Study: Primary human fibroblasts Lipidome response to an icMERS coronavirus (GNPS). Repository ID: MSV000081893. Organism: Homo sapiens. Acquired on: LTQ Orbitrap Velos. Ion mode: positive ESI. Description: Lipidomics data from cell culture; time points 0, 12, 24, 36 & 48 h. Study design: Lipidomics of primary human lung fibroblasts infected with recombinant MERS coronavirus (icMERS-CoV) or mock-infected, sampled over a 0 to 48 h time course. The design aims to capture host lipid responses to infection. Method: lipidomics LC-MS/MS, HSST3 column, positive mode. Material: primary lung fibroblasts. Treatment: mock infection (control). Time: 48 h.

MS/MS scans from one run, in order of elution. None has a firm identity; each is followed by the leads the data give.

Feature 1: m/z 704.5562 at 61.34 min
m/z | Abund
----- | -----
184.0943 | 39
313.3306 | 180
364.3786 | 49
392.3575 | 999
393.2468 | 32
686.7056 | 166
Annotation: Lipid PE O-34:1 (C39H78NO7P, [M+H]+); chains and positions are not fixed. This scan alone may not settle the call.

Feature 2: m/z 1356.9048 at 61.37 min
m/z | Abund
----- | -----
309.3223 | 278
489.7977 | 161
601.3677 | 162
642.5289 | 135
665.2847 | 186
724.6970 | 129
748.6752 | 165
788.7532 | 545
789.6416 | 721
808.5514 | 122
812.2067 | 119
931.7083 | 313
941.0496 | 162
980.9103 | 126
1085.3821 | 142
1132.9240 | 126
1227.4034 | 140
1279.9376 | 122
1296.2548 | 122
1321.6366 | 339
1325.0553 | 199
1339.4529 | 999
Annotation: Best ion formula, uncertain: C68H130N3O23+. This ion alone may not settle the call. Much of the strong signal is not assigned to this ion.

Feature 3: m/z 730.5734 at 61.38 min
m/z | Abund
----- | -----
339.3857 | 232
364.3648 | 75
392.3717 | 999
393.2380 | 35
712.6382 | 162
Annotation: Best ion formula, uncertain: C41H81NO7P+. This scan alone may not settle the call. Much of the strong signal is not assigned to this ion.

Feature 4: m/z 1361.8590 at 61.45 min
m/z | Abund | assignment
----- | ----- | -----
388.1204 | 11 | 
730.2316 | 6 | 
996.7296 | 148 | 
997.7327 | 22 | 
1158.7799 | 55 | C60H113NNaO18+
1159.7834 | 9 | 
1361.8607 | 999 | precursor
Annotation: C68H126N2NaO23+; most likely C68H126N2O23 as [M+Na]+. No structure assigned.
Ranked candidates for C68H126N2O23 [M+Na]+: Gb4Cer d18:1/24:0, CCCCCCCCCCCCCC=CC(O)C(COC1OC(CO)C(OC2OC(CO)C(OC3OC(CO)C(O)C(OC4OC(CO)C(O)C(O)C4NC(C)=O)C3O)C(O)C2O)C(O)C1O)NC(=O)CCCCCCCCCCCCCCCCCCCCCCC 12%; something else 88%

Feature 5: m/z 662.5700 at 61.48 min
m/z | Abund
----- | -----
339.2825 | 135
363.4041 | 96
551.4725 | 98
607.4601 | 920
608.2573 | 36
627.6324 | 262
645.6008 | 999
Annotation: Best ion formula, uncertain: C41H76NO5+. This scan alone may not settle the call. Much of the strong signal is not assigned to this ion.

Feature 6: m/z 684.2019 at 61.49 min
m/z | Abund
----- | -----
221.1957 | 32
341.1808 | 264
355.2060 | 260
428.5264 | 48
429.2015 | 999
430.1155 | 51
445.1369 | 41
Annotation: Reads as siloxane background ion. This scan alone may not settle the call.

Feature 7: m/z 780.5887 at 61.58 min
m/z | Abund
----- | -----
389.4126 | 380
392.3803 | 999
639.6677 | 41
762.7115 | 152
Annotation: Best ion formula, uncertain: C45H83NO7P+. Much of the strong signal is not assigned to this ion.

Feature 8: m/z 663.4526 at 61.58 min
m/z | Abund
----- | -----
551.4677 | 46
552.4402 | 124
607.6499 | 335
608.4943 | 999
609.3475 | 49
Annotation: Best ion formula, uncertain: C42H64O4P+. This scan alone may not settle the call. Much of the strong signal is not assigned to this ion.

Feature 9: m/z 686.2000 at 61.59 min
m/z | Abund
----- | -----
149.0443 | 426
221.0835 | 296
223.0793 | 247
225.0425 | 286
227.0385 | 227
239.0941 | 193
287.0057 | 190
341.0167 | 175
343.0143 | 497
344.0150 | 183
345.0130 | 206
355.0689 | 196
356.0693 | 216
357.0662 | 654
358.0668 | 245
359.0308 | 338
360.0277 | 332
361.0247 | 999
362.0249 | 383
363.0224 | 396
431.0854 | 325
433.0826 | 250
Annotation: Reads as siloxane background ion.

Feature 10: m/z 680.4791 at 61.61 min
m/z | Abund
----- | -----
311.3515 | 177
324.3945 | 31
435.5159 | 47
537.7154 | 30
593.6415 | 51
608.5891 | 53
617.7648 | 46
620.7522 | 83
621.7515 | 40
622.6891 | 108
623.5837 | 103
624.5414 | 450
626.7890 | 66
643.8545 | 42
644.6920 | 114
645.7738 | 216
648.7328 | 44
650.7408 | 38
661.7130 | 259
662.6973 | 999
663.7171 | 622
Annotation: Best ion formula, uncertain: C42H67NO4P+. This ion alone may not settle the call.

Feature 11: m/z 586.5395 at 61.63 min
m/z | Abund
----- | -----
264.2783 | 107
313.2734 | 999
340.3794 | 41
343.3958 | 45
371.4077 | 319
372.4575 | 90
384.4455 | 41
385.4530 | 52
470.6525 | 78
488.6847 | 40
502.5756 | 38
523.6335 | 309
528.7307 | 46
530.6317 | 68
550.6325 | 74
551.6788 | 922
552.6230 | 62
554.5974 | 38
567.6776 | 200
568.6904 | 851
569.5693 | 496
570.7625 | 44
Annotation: Best ion formula, uncertain: C35H72NO5+.

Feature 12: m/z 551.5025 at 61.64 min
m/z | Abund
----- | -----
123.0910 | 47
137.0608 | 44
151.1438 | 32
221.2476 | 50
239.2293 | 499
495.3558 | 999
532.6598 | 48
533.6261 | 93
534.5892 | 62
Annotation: Ion formula C35H67O4+; adduct and structure open. This scan alone may not settle the call.

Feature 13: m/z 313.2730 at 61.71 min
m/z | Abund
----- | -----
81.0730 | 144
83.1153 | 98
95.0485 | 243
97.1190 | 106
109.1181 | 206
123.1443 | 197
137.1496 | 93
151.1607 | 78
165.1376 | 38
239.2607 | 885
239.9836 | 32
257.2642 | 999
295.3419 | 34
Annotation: Ion formula C19H37O3+; adduct and structure open. This scan alone may not settle the call. Much of the strong signal is not assigned to this ion.

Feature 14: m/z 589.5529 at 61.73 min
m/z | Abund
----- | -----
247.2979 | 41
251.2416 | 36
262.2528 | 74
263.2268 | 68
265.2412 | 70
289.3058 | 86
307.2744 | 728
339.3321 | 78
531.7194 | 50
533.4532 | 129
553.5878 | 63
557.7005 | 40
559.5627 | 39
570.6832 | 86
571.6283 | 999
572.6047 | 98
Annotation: Ion formula C39H73O3+; adduct and structure open. This scan alone may not settle the call. Much of the strong signal is not assigned to this ion.

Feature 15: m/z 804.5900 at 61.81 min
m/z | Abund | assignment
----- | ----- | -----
184.0773 | 78 | 
385.3449 | 274 | C27H45O+
420.3949 | 999 | 
761.7194 | 31 | 
786.7076 | 200 | 
Annotation: Ion formula C47H83NO7P+; adduct and structure open. This scan alone may not settle the call.

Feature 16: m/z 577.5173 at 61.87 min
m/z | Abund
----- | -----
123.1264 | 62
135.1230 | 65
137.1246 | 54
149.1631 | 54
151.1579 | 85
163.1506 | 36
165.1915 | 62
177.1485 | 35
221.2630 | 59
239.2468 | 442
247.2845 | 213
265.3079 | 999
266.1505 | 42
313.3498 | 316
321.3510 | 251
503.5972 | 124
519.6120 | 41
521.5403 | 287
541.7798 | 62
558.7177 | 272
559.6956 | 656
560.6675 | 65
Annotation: Ion formula C37H69O4+; adduct and structure open. This scan alone may not settle the call.

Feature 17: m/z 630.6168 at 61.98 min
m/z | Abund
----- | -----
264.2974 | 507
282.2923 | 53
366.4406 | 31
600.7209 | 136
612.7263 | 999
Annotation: Ion formula C42H80NO2+; adduct and structure open. This scan alone may not settle the call. Much of the strong signal is not assigned to this ion.

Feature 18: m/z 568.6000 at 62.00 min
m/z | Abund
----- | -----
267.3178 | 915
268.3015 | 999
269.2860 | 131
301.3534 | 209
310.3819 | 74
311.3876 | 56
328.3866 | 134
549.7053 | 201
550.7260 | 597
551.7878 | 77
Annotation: Best ion formula, uncertain: C37H78NO2+. This scan alone may not settle the call.

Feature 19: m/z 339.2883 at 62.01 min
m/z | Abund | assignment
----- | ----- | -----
93.0698 | 30 | C7H9+
95.0855 | 138 | C7H11+
97.0647 | 23 | C6H9O+
97.1011 | 108 | C7H13+
107.0854 | 37 | C8H11+
109.1010 | 102 | C8H13+
111.0803 | 25 | C7H11O+
111.1166 | 49 | C8H15+
121.1009 | 115 | C9H13+
123.1166 | 40 | C9H15+
125.0958 | 24 | C8H13O+
135.1165 | 111 | C10H15+
139.1115 | 29 | C9H15O+
149.1321 | 64 | C11H17+
151.1477 | 16 | C11H19+
153.1269 | 18 | C10H17O+
163.1477 | 31 | C12H19+
165.1635 | 16 | C12H21+
177.1634 | 18 | C13H21+
247.2413 | 60 | C18H31+ (loss of C3H8O3)
265.2520 | 90 | C18H33O+ (loss of C3H6O2)
339.2887 | 999 | precursor
Annotation: C21H39O3+; most likely C21H40O4 as [M+H-H2O]+. No structure assigned.

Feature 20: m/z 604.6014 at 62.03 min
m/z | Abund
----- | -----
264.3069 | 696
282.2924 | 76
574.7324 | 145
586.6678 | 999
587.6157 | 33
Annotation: Ion formula C40H78NO2+; adduct and structure open. This scan alone may not settle the call. Much of the strong signal is not assigned to this ion.

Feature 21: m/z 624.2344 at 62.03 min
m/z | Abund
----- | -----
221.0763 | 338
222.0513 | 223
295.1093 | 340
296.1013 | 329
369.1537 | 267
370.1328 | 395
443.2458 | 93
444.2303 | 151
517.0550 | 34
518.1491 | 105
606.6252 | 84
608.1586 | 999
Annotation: Reads as siloxane background ion. This scan alone may not settle the call.

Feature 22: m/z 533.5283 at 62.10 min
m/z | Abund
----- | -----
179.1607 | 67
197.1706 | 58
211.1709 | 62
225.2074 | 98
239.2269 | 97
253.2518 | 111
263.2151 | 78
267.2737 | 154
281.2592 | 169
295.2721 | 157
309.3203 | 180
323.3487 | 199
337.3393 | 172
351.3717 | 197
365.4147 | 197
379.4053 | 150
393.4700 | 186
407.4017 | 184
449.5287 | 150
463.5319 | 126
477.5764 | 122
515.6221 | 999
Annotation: Ion formula C36H69O2+; adduct and structure open. This scan alone may not settle the call. Much of the strong signal is not assigned to this ion.
